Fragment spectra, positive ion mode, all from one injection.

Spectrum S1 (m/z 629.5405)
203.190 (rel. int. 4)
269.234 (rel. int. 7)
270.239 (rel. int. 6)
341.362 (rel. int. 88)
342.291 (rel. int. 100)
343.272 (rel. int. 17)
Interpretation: Tentative composition C41H71O4+. What was isolated is the M+2 isotope of that ion. Retention time: 1021 s.

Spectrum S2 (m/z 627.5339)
91.054 (rel. int. 17) [C7H7+]
93.070 (rel. int. 10) [C7H9+]
95.085 (rel. int. 29) [C7H11+]
97.101 (rel. int. 10) [C7H13+]
105.070 (rel. int. 15) [C8H9+]
107.085 (rel. int. 9) [C8H11+]
109.101 (rel. int. 18) [C8H13+]
111.117 (rel. int. 5) [C8H15+]
117.070 (rel. int. 7) [C9H9+]
119.085 (rel. int. 22) [C9H11+]
121.101 (rel. int. 8) [C9H13+]
123.117 (rel. int. 11) [C9H15+]
131.085 (rel. int. 10) [C10H11+]
133.101 (rel. int. 18) [C10H13+]
135.117 (rel. int. 4) [C10H15+]
137.132 (rel. int. 5) [C10H17+]
145.101 (rel. int. 6) [C11H13+]
147.117 (rel. int. 8) [C11H15+]
157.101 (rel. int. 5) [C12H13+]
161.132 (rel. int. 6) [C12H17+]
171.117 (rel. int. 5) [C13H15+]
175.148 (rel. int. 5) [C13H19+]
185.133 (rel. int. 4) [C14H17+]
203.179 (rel. int. 20) [C15H23+]
267.268 (rel. int. 6) [C18H35O+]
269.226 (rel. int. 6) [C20H29+]
341.305 (rel. int. 100) [C21H41O3+]
395.315 (rel. int. 10) [C24H43O4+]
627.534 (rel. int. 39) [C41H71O4+ precursor]
Interpretation: Tentative composition C41H71O4+. Retention time: 1022 s.

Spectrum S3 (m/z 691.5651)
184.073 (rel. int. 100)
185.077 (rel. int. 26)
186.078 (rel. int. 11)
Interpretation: Reads as inorganic or metal-containing ion. This scan alone may not settle the call. Estimated probability 0.63. Retention time: 1032 s.

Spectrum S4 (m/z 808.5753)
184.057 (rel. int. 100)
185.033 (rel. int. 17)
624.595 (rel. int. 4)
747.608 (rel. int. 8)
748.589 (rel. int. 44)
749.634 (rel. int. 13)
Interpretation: Tentative composition C46H81NO8P+. What was isolated is the M+2 isotope of that ion. Retention time: 1066 s.

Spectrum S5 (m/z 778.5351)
146.982 (rel. int. 49) [C2H5NaO4P+]
184.073 (rel. int. 9)
573.487 (rel. int. 27)
595.470 (rel. int. 100)
719.462 (rel. int. 57) [C39H69NaO8P+ loss of C3H9N]
778.535 (rel. int. 31) [C42H78NNaO8P+ precursor]
Interpretation: Tentative composition C42H78NNaO8P+. Estimated probability 0.51. Retention time: 1066 s.

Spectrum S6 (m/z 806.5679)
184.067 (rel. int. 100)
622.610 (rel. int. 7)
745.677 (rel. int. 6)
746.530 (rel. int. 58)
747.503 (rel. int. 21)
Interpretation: Tentative composition C46H81NO8P+. This scan alone may not settle the call. Retention time: 1071 s.

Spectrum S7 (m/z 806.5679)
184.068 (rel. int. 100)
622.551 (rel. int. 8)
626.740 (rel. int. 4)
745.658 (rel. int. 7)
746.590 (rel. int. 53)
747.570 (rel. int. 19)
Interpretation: Tentative composition C46H81NO8P+. Much of the strong signal is not assigned to this ion. Retention time: 1080 s.

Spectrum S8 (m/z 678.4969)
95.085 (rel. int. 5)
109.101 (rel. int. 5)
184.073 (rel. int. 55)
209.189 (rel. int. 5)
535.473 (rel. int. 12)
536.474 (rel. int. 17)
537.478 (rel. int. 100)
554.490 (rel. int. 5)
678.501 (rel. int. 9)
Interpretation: Tentative composition C36H71NO8P+. What was isolated is the M+2 isotope of that ion. Estimated probability 0.68. Retention time: 1086 s.

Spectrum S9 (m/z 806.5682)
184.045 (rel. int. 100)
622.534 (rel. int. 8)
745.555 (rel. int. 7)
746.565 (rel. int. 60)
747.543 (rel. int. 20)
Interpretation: Tentative composition C46H81NO8P+. Retention time: 1089 s.

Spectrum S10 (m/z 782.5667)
184.067 (rel. int. 61)
598.565 (rel. int. 13) [C41H74O2+•]
599.525 (rel. int. 16)
721.658 (rel. int. 4)
722.561 (rel. int. 83) [C43H79O6P+•]
723.554 (rel. int. 100) [C42H78NO6P+•]
Interpretation: Ion C44H81NO8P+, likely [M+H]+ of C44H80NO8P; structure open. Estimated probability 0.82. Retention time: 1143 s.

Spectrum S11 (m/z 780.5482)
146.982 (rel. int. 100) [C2H5NaO4P+]
184.072 (rel. int. 8)
416.884 (rel. int. 4)
575.503 (rel. int. 39)
597.485 (rel. int. 70)
721.477 (rel. int. 8) [C39H71NaO8P+ loss of C3H9N]
Interpretation: Ion C42H80NNaO8P+, likely [M+Na]+ of C42H80NO8P; structure open. Estimated probability 0.82. Retention time: 1146 s.

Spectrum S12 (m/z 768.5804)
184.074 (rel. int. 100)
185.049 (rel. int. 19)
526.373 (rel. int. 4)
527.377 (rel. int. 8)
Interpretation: Tentative composition C44H81NO7P+. What was isolated is the M+2 isotope of that ion. Estimated probability 0.64. Retention time: 1181 s.

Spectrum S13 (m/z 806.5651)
146.982 (rel. int. 48) [C2H5NaO4P+]
184.073 (rel. int. 5)
601.519 (rel. int. 26)
623.501 (rel. int. 100)
747.493 (rel. int. 45) [C41H73NaO8P+ loss of C3H9N]
806.568 (rel. int. 23) [C44H82NNaO8P+ precursor]
Interpretation: Probably PC 36:3, C44H82NO8P, as [M+Na]+. Estimated probability 0.84. Retention time: 1181 s.

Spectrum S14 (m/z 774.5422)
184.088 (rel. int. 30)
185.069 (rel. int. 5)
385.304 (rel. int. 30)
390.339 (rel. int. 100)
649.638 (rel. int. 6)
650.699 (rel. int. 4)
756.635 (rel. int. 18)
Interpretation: Tentative composition C45H77NO7P+. This scan alone may not settle the call. Retention time: 1195 s.

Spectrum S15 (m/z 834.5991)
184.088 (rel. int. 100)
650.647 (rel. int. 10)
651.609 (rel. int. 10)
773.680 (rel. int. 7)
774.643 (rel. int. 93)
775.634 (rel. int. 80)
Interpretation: Ion C48H85NO8P+, likely [M+H]+ of C48H84NO8P; structure open. Retention time: 1203 s.

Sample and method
MS platform: LTQ Velos ETD
Run type: pooled QC
Method: LC-MS/MS lipidomics positive mode
Data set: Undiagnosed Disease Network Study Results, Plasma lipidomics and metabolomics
